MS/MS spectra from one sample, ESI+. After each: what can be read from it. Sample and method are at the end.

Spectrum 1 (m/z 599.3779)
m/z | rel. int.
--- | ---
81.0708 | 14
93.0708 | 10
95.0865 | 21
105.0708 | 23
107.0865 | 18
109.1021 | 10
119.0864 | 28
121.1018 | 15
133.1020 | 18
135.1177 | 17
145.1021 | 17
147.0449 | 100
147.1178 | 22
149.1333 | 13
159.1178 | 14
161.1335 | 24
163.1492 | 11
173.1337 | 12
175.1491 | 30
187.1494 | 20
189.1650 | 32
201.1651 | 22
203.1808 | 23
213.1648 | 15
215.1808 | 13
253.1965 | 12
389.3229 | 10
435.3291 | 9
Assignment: Small ions: 173.1337 C13H17+, 163.1492 C12H19+, 149.1333 C11H17+, 119.0864 C9H11+, 109.1021 C8H13+, 107.0865 C8H11+, 105.0708 C8H9+, 95.0865 C7H11+, 93.0708 C7H9+, 81.0708 C6H9+. Formula: undetermined. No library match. Eluted at 7.2 min.

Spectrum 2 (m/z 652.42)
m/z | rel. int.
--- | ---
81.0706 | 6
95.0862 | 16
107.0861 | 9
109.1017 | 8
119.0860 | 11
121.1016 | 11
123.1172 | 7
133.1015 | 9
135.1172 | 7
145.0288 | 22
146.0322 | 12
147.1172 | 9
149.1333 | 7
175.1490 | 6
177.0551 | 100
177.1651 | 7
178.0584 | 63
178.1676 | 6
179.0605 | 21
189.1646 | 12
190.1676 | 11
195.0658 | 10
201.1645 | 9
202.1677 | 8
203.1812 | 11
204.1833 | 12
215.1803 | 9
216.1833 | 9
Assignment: Small ions: 149.1333 C11H17+, 119.0860 C9H11+, 109.1017 C8H13+, 107.0861 C8H11+, 95.0862 C7H11+, 81.0706 C6H9+. Formula: undetermined. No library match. Eluted at 6.7 min.

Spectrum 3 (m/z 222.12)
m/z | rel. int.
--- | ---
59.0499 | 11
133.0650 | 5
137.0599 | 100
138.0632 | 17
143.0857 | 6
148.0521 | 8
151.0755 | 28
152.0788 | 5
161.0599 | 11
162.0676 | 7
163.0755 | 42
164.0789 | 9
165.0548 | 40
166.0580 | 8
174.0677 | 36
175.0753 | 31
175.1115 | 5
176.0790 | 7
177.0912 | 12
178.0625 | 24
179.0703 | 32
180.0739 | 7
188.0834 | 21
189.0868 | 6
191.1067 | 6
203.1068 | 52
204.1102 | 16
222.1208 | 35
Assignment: The ion is C13H17O3+. The selected precursor is its M+1 isotope peak. Eluted at 6.8 min.

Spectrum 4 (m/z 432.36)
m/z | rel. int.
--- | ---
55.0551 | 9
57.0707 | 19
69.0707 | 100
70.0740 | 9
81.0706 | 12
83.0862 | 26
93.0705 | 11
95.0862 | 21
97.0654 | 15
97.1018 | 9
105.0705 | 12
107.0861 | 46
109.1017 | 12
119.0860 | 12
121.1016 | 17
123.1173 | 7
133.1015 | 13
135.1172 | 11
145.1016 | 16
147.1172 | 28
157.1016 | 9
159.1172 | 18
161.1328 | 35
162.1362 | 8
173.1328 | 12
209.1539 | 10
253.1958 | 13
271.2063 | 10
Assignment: Small ions: 173.1328 C13H17+, 157.1016 C12H13+, 119.0860 C9H11+, 109.1017 C8H13+, 107.0861 C8H11+, 105.0705 C8H9+, 97.1018 C7H13+, 97.0654 C6H9O+, 95.0862 C7H11+, 93.0705 C7H9+, 83.0862 C6H11+, 81.0706 C6H9+, 69.0707 C5H9+, 57.0707 C4H9+, 55.0551 C4H7+. Formula: undetermined. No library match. Eluted at 6.9 min.

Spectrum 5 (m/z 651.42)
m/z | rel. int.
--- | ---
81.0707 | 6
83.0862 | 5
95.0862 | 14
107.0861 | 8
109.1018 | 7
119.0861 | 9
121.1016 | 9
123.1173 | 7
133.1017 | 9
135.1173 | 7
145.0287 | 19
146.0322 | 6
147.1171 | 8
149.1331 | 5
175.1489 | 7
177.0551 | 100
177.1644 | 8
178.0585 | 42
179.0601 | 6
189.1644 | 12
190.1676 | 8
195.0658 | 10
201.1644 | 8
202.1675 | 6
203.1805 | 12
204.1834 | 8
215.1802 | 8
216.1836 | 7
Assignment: Small ions: 149.1331 C11H17+, 119.0861 C9H11+, 109.1018 C8H13+, 107.0861 C8H11+, 95.0862 C7H11+, 83.0862 C6H11+, 81.0707 C6H9+. Formula: undetermined. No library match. Eluted at 6.8 min.

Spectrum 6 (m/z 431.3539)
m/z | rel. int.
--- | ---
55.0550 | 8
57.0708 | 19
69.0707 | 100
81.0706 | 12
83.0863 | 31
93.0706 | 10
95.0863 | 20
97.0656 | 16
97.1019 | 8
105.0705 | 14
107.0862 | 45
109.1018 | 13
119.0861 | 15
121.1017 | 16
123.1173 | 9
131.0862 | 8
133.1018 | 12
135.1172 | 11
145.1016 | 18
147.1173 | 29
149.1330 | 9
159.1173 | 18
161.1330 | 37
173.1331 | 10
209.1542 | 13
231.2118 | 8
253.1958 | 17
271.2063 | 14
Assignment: Small ions: 173.1331 C13H17+, 149.1330 C11H17+, 131.0862 C10H11+, 119.0861 C9H11+, 109.1018 C8H13+, 107.0862 C8H11+, 105.0705 C8H9+, 97.1019 C7H13+, 97.0656 C6H9O+, 95.0863 C7H11+, 93.0706 C7H9+, 83.0863 C6H11+, 81.0706 C6H9+, 69.0707 C5H9+, 57.0708 C4H9+, 55.0550 C4H7+. Formula: undetermined. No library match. Eluted at 6.9 min.

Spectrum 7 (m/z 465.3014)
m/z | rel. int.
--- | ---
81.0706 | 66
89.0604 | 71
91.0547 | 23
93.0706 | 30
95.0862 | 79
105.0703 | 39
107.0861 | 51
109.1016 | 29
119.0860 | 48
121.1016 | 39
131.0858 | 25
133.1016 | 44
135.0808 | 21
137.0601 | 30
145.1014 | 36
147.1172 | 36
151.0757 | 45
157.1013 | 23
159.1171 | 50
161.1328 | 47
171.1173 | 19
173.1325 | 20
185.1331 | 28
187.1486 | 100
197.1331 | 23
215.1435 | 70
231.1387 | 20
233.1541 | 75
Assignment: Possibly a dimer of the ion at 233.1541. Small ions: 173.1325 C13H17+, 171.1173 C13H15+, 157.1013 C12H13+, 135.0808 C9H11O+, 131.0858 C10H11+, 119.0860 C9H11+, 109.1016 C8H13+, 107.0861 C8H11+, 105.0703 C8H9+, 95.0862 C7H11+, 93.0706 C7H9+, 91.0547 C7H7+, 89.0604 C4H9O2+, 81.0706 C6H9+. Formula: undetermined. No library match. Eluted at 7.1 min.

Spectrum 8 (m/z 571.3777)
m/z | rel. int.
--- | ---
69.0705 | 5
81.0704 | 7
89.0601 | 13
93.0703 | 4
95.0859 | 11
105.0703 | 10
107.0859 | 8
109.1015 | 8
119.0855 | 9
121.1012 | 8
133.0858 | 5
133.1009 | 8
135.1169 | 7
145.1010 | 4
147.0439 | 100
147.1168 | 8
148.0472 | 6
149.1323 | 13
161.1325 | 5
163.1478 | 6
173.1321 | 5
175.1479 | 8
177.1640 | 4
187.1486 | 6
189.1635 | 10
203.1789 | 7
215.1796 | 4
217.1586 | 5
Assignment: Small ions: 163.1478 C12H19+, 149.1323 C11H17+, 119.0855 C9H11+, 109.1015 C8H13+, 107.0859 C8H11+, 105.0703 C8H9+, 95.0859 C7H11+, 89.0601 C4H9O2+, 81.0704 C6H9+. Formula: undetermined. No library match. Eluted at 7.2 min.

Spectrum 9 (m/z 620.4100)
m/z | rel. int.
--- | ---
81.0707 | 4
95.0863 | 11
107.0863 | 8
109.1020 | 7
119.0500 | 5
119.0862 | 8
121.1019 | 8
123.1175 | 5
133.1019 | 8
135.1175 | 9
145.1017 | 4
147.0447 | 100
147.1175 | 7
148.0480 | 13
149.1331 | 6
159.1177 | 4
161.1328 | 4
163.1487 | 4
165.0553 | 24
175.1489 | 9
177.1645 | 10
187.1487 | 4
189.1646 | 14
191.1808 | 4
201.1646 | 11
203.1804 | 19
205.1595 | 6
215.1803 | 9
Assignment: Small ions: 149.1331 C11H17+, 119.0862 C9H11+, 109.1020 C8H13+, 107.0863 C8H11+, 95.0863 C7H11+. Formula: undetermined. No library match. Eluted at 6.8 min.

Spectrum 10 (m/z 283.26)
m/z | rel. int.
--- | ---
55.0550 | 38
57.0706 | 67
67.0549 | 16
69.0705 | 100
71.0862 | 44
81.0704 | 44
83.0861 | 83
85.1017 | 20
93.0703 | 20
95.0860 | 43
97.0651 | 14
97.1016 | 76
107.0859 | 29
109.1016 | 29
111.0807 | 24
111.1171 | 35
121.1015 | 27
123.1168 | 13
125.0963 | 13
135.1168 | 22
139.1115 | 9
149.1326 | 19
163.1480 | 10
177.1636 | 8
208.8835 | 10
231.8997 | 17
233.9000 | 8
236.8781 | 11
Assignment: Small ions: 83.0861 C6H11+, 81.0704 C6H9+, 71.0862 C5H11+, 69.0705 C5H9+, 67.0549 C5H7+, 57.0706 C4H9+, 55.0550 C4H7+. Formula: undetermined. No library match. Eluted at 7.0 min.

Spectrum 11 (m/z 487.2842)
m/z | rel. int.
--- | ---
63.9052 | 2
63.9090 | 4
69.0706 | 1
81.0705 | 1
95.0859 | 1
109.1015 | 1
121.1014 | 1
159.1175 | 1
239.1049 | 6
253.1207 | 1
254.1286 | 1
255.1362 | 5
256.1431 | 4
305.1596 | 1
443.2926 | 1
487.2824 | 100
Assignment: Small ions: 109.1015 C8H13+, 95.0859 C7H11+, 81.0705 C6H9+, 69.0706 C5H9+. Formula: undetermined. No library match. Eluted at 7.1 min.

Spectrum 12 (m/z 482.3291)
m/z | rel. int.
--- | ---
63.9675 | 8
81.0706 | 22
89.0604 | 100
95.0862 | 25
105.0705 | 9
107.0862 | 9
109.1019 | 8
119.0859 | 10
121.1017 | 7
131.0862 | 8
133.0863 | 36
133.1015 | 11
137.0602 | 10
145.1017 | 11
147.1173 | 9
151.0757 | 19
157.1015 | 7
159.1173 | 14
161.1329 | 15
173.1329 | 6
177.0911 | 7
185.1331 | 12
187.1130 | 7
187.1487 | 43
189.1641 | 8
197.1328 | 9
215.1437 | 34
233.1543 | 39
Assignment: Small ions: 173.1329 C13H17+, 157.1015 C12H13+, 131.0862 C10H11+, 119.0859 C9H11+, 109.1019 C8H13+, 107.0862 C8H11+, 105.0705 C8H9+, 95.0862 C7H11+, 89.0604 C4H9O2+, 81.0706 C6H9+. Formula: undetermined. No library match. Eluted at 7.1 min.

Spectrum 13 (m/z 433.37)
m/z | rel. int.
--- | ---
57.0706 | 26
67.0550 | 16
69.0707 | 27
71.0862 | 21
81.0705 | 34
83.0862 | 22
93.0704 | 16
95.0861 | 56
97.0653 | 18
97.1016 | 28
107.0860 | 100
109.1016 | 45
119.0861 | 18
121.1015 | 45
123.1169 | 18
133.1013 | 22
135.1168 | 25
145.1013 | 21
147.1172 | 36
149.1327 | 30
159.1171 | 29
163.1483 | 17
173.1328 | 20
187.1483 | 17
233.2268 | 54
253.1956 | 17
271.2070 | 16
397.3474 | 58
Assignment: Small ions: 173.1328 C13H17+, 163.1483 C12H19+, 149.1327 C11H17+, 119.0861 C9H11+, 109.1016 C8H13+, 107.0860 C8H11+, 97.1016 C7H13+, 97.0653 C6H9O+, 95.0861 C7H11+, 93.0704 C7H9+, 83.0862 C6H11+, 81.0705 C6H9+, 71.0862 C5H11+, 69.0707 C5H9+, 67.0550 C5H7+, 57.0706 C4H9+. Formula: undetermined. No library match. Eluted at 7.1 min.

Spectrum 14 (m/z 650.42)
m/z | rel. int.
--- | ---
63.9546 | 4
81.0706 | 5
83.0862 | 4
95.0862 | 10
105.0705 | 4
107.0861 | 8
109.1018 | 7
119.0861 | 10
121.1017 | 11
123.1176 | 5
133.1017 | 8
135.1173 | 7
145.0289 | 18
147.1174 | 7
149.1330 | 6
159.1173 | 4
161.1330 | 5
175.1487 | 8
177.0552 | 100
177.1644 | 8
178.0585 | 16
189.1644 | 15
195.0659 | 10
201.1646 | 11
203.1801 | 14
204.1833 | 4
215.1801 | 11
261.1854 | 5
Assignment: Small ions: 149.1330 C11H17+, 119.0861 C9H11+, 109.1018 C8H13+, 107.0861 C8H11+, 95.0862 C7H11+, 81.0706 C6H9+. Formula: undetermined. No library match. Eluted at 6.8 min.

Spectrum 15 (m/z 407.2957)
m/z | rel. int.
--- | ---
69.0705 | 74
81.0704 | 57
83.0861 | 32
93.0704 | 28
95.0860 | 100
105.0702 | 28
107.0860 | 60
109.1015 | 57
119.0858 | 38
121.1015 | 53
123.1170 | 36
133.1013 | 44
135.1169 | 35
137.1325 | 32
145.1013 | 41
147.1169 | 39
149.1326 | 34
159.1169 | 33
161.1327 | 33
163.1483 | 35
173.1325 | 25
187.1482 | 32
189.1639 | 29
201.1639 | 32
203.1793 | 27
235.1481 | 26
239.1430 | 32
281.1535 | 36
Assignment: Small ions: 173.1325 C13H17+, 163.1483 C12H19+, 149.1326 C11H17+, 137.1325 C10H17+, 119.0858 C9H11+, 109.1015 C8H13+, 107.0860 C8H11+, 105.0702 C8H9+, 95.0860 C7H11+, 93.0704 C7H9+, 83.0861 C6H11+, 81.0704 C6H9+, 69.0705 C5H9+. Formula: undetermined. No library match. Eluted at 7.1 min.

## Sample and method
Organism or sample type: Euphorbiaceae
Acquired on: Q-Exactive Plus
Preparation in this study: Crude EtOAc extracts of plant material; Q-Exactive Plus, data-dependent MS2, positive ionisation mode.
Extract: ethyl acetate
Method: Q-Exactive Plus, ddMS2, positive mode
Setting: New Caledonia
Material: plant crude extract
Data set: New Caledonian Euphorbiaceae part1
Accession: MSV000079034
